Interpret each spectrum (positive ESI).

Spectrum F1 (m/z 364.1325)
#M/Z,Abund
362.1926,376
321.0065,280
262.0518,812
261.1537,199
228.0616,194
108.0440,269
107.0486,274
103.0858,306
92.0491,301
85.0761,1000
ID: Fragments with one fitting formula: 103.0858 C4H11N2O+, 85.0761 C4H9N2+. Formula: undetermined. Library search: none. It comes off at 2.9 min.

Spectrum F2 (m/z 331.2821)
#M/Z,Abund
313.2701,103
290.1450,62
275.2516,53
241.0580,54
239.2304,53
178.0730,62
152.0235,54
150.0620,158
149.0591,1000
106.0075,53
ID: The ion is C19H39O4+. A better scan would help confirm this. It comes off at 5.6 min.

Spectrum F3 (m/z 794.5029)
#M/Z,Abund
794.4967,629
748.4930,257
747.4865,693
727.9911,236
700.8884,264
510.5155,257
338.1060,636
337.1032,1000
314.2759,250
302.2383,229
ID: Neutral losses: CH2O2 to 748.4930. Formula: undetermined. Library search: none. It comes off at 6.5 min.

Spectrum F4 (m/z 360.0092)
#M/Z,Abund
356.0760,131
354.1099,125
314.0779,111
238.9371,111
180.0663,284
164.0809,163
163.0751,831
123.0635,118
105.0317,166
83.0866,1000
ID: Fragments with one fitting formula: 83.0866 C6H11+. Formula: undetermined. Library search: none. It comes off at 0.9 min.

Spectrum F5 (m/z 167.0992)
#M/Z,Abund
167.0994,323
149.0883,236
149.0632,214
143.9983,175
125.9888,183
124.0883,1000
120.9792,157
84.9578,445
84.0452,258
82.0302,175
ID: Neutral losses: H2O to 149.0883. Formula: undetermined. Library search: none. It comes off at 6.7 min.

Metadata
Organism or sample type: Homo sapiens
Instrument: impact
Study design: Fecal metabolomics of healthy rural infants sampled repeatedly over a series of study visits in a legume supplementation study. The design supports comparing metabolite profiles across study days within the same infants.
Run details: method: C18 reverse phase, ESI positive, Maxis Impact HD; extract: ethanol-water (9:1); time: day 18; material: feces; clinical group: healthy
Data set: Malawi Legume Study
